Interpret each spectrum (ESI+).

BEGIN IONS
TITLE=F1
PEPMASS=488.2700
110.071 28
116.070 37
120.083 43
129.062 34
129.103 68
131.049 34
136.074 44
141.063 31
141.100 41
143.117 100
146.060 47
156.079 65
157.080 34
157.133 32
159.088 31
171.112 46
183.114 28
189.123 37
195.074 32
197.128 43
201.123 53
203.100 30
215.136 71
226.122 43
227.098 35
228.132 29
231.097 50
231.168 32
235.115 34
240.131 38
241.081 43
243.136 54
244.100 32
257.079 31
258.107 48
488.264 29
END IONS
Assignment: C21H38N5O8+; most likely C21H37N5O8 as [M+H]+. No structure assigned. This scan alone may not settle the call. (p = 0.73). Retention time: 2.9 min.

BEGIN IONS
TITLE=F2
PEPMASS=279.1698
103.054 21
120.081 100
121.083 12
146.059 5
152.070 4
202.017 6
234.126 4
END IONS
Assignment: Main product ions: 152.070 C8H10NO2+, 146.059 C9H8NO+, 120.081 C8H10N+, 103.054 C8H7+. Tentatively 2-[[(2S)-2-amino-3-phenylpropanoyl]amino]hexanoic acid, CCCCC(NC(=O)C(N)Cc1ccccc1)C(=O)O or a related isomer (C15H22N2O3, [M+H]+). Class: Carboxylic acids and derivatives. (p = 0.52). Retention time: 3.0 min.

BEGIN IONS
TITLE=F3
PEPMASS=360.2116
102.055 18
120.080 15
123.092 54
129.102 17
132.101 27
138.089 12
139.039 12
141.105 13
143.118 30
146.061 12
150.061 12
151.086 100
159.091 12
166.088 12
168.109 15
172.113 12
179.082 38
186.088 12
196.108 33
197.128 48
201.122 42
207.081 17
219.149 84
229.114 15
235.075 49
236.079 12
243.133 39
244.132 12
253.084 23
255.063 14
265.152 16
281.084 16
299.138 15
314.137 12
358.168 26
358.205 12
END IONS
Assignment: Ion formula probably C16H30N3O6+. This scan alone may not settle the call. (p = 0.85). Retention time: 3.0 min.

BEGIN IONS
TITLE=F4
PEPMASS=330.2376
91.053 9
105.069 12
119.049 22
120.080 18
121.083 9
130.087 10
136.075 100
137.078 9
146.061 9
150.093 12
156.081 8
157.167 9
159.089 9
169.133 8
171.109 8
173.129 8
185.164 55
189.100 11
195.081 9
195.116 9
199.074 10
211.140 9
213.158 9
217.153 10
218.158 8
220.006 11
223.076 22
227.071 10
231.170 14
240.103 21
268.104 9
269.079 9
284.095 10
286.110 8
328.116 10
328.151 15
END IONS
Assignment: C16H32N3O4+; most likely C16H31N3O4 as [M+H]+. No structure assigned. This scan alone may not settle the call. (p = 0.83). Retention time: 3.0 min.
Candidates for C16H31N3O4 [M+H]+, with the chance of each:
  Leu-Val-Val, CC(C)CC(N)C(=O)NC(C(=O)NC(C(=O)O)C(C)C)C(C)C (0.20)
  Ile-Val-Val, CCC(C)C(N)C(=O)NC(C(=O)NC(C(=O)O)C(C)C)C(C)C (0.12)
  Val-Ile-Val, CCC(C)C(NC(=O)C(N)C(C)C)C(=O)NC(C(=O)O)C(C)C (0.06)
  Val-Leu-Val, CC(C)CC(NC(=O)C(N)C(C)C)C(=O)NC(C(=O)O)C(C)C (0.04)
  other (0.58)

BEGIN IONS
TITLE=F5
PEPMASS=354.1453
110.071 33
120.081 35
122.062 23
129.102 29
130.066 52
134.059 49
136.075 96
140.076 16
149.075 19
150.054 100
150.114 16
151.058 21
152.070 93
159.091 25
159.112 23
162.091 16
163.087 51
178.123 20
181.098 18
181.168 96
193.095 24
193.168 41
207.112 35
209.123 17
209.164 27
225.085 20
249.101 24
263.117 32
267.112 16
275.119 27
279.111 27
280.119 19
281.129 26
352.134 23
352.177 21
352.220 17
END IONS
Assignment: C19H20N3O4+; most likely C19H19N3O4 as [M+H]+. No structure assigned. This scan alone may not settle the call. (p = 0.82). Retention time: 3.0 min.
Candidates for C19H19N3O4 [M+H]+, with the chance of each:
  Cc1ncc(CO)c(C2NC(C(=O)O)Cc3c2[nH]c2ccccc32)c1O (0.37)
  Cc1ncc(CO)c(C=NC(Cc2c[nH]c3ccccc23)C(=O)O)c1O (0.07)
  O=C(O)C1=CC(=CC=NC(Cc2c[nH]c3ccccc23)C(=O)O)CCN1 (0.03)
  other (0.53)

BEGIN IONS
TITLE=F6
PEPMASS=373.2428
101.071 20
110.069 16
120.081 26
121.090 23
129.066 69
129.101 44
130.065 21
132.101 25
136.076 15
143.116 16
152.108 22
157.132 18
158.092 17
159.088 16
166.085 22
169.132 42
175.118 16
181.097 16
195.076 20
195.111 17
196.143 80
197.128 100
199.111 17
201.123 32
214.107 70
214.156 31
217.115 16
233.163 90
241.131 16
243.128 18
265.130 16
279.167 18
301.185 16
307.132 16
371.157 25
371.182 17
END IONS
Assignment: C17H33N4O5+; most likely C17H32N4O5 as [M+H]+. No structure assigned. This scan alone may not settle the call. (p = 0.78). Retention time: 3.1 min.

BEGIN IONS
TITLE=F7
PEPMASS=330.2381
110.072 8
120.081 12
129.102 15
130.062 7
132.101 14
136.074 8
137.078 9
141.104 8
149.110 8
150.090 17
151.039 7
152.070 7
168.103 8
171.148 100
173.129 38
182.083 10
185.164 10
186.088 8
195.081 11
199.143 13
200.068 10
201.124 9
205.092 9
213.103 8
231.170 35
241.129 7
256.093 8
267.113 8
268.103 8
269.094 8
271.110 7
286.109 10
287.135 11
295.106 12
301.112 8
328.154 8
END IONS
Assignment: C16H32N3O4+; most likely C16H31N3O4 as [M+H]+. No structure assigned. This scan alone may not settle the call. (p = 0.71). Retention time: 3.1 min.
Candidates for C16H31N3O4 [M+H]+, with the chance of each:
  Val-Val-Ile, CCC(C)C(NC(=O)C(NC(=O)C(N)C(C)C)C(C)C)C(=O)O (0.32)
  other (0.68)

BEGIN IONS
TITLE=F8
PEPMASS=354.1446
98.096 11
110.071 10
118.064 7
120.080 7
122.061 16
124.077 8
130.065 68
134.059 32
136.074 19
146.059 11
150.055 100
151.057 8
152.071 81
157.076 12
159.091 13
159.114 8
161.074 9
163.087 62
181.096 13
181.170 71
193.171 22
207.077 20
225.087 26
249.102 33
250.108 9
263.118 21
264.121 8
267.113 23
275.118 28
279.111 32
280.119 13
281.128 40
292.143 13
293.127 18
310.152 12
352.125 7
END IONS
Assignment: Fragments: 152.071 C8H10NO2+, 150.055 C8H8NO2+, 130.065 C9H8N+. C19H20N3O4+; most likely C19H19N3O4 as [M+H]+. No structure assigned. (p = 0.84). Retention time: 3.2 min.
Candidates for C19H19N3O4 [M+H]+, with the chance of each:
  Cc1ncc(CO)c(C2NC(C(=O)O)Cc3c2[nH]c2ccccc32)c1O (0.46)
  Cc1ncc(CO)c(C=NC(Cc2c[nH]c3ccccc23)C(=O)O)c1O (0.09)
  O=C(O)C1=CC(=CC=NC(Cc2c[nH]c3ccccc23)C(=O)O)CCN1 (0.03)
  other (0.42)

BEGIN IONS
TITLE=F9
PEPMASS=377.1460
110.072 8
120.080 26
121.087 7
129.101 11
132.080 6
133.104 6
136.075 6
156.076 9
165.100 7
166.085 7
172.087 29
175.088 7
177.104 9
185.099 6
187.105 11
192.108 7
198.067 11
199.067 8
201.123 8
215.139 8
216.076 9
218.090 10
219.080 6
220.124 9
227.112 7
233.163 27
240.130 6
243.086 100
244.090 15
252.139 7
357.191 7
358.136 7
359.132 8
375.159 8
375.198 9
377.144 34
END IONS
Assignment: [M+H]+ of C17H20N4O6, probably Riboflavin, Cc1cc2nc3c(=O)[nH]c(=O)nc-3n(CC(O)C(O)C(O)CO)c2cc1C. Class: Pteridines and derivatives. (p = 0.74). Retention time: 3.2 min.
Candidates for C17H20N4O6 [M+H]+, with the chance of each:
  Riboflavin, Cc1cc2nc3c(=O)[nH]c(=O)nc-3n(CC(O)C(O)C(O)CO)c2cc1C (0.74)
  Cc1cc2nc(-c3nnco3)c(=O)n(CC(O)C(O)C(O)CO)c2cc1C (0.07)
  Cc1cc2nc3[nH]c(=O)n(CC(O)C(O)C(O)CO)c(=O)c3nc2cc1C (0.05)
  Cc1cccc2c1nc1c(=O)n(C)c(=O)nc-1n2CC(O)C(O)C(O)CO (0.04)
  other (0.10)

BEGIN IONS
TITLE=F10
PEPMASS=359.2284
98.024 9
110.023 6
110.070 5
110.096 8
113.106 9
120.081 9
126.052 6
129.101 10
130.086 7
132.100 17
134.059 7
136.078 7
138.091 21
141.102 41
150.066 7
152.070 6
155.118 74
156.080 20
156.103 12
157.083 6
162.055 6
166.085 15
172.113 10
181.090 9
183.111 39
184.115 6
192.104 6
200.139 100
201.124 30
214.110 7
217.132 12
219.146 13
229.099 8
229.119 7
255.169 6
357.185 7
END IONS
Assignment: Tentatively Asn-Ile-Leu, CCC(C)C(NC(=O)C(N)CC(N)=O)C(=O)NC(CC(C)C)C(=O)O or a related isomer (C16H30N4O5, [M+H]+). Class: Polypeptides. (p = 0.51). Retention time: 3.3 min.

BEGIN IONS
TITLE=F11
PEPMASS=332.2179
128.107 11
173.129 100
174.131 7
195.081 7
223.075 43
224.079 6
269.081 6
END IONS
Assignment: Fragments: 173.129 C8H17N2O2+, 128.107 C7H14NO+. C15H30N3O5+; most likely C15H29N3O5 as [M+H]+. No structure assigned. (p = 0.72). Retention time: 3.4 min.
Candidates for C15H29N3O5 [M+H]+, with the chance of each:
  Ser-Leu-Leu, CC(C)CC(NC(=O)C(CC(C)C)NC(=O)C(N)CO)C(=O)O (0.15)
  Thr-Val-Leu, CC(C)CC(NC(=O)C(NC(=O)C(N)C(C)O)C(C)C)C(=O)O (0.10)
  Ser-Ile-Ile, CCC(C)C(NC(=O)C(NC(=O)C(N)CO)C(C)CC)C(=O)O (0.10)
  Ser-Ile-Leu, CCC(C)C(NC(=O)C(N)CO)C(=O)NC(CC(C)C)C(=O)O (0.07)
  Ser-Leu-Ile, CCC(C)C(NC(=O)C(CC(C)C)NC(=O)C(N)CO)C(=O)O (0.05)
  other (0.53)

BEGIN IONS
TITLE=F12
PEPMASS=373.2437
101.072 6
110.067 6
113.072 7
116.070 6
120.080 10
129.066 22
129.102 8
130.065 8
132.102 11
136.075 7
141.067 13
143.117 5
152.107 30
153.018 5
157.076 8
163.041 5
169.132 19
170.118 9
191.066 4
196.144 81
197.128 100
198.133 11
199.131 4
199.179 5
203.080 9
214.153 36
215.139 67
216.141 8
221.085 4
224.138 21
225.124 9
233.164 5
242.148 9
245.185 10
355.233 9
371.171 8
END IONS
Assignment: Main product ions: 215.139 C10H19N2O3+, 214.153 C10H20N3O2+, 197.128 C10H17N2O2+, 196.144 C10H18N3O+, 152.107 C9H14NO+, 129.066 C5H9N2O2+. Tentatively Gln-Ile-Leu, CCC(C)C(NC(=O)C(N)CCC(N)=O)C(=O)NC(CC(C)C)C(=O)O or a related isomer (C17H32N4O5, [M+H]+). (p = 0.51). Retention time: 3.4 min.

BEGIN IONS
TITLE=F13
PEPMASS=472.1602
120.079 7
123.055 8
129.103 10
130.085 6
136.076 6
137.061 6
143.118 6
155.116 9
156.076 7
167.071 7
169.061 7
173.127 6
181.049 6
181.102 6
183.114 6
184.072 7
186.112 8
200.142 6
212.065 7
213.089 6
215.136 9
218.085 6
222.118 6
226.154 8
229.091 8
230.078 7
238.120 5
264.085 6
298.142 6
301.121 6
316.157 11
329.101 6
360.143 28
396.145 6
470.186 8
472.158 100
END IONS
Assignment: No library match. No confident formula. Retention time: 3.4 min.

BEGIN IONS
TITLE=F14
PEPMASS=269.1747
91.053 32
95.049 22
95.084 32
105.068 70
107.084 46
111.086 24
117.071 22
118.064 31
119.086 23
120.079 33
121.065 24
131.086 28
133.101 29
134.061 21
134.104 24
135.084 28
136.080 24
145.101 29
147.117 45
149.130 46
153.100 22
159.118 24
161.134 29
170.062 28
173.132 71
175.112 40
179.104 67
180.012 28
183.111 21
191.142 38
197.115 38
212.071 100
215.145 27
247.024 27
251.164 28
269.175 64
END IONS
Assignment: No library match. No confident formula. Precursor loses H2O to 251.164. Retention time: 3.4 min.

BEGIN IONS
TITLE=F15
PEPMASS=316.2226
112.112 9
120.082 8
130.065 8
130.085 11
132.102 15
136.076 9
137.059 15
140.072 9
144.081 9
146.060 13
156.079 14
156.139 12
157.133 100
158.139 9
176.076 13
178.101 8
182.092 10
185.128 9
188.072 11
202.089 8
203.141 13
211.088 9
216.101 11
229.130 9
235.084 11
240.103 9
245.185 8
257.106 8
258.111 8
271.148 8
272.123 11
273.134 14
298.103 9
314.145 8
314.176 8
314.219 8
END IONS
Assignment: Ion formula probably C15H30N3O4+. This scan alone may not settle the call. (p = 0.80). Retention time: 3.5 min.
Candidates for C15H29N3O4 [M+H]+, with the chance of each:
  Leu-Ala-Leu, CC(C)CC(N)C(=O)NC(C)C(=O)NC(CC(C)C)C(=O)O (0.15)
  Ala-Leu-Ile, CCC(C)C(NC(=O)C(CC(C)C)NC(=O)C(C)N)C(=O)O (0.08)
  Ala-Ile-Ile, CCC(C)C(NC(=O)C(NC(=O)C(C)N)C(C)CC)C(=O)O (0.07)
  Ala-Ile-Leu, CCC(C)C(NC(=O)C(C)N)C(=O)NC(CC(C)C)C(=O)O (0.06)
  Ala-Leu-Leu, CC(C)CC(NC(=O)C(CC(C)C)NC(=O)C(C)N)C(=O)O (0.06)
  other (0.58)

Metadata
Listed for the study as a whole: Homo sapiens, Rattus norvegicus
Mass spectrometer: maXis
Preparation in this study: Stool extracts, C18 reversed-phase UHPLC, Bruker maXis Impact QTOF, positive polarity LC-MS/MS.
Material: stool
Method: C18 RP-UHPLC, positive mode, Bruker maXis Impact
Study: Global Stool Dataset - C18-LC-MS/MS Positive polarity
Keywords: Stool
